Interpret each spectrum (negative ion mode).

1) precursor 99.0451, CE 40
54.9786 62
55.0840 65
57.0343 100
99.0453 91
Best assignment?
C5H7O2-; most likely C5H8O2 as [M-H]-. No structure assigned. The spectrum may be mixed. Eluted at 0.9 min.

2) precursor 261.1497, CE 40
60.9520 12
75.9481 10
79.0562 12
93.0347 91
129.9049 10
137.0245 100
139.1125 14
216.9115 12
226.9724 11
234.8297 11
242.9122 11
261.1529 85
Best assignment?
Candidate ion formulas, none certain: C16H21O3-, score 0.86. If right, neutral C16H22O3, [M-H]-. If C16H21O3-: peaks explained: 139.1125 C9H15O-, 137.0245 C7H5O3-, 93.0347 C6H5O-, 79.0562 C6H7-. Eluted at 0.9 min.

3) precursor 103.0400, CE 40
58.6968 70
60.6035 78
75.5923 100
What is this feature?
Ion formula probably C4H7O3-. Another ion of the same compound would help confirm this. Some main peaks are unassigned, so the spectrum may be mixed. Eluted at 0.9 min.

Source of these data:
Instrument: Thermo Q Exactive HF-X Orbitrap
Preparation in this study: Serum extracted with 10 volumes ice-cold 80% methanol with 13C6-hippuric acid internal standard; HILIC (SeQuant ZIC-pHILIC) LC-MS on Q Exactive HF-X, full MS with polarity switching; pooled QC with data-dependent MS/MS.
Run type: pooled QC
Method: negative ion data-dependent MS/MS
Sample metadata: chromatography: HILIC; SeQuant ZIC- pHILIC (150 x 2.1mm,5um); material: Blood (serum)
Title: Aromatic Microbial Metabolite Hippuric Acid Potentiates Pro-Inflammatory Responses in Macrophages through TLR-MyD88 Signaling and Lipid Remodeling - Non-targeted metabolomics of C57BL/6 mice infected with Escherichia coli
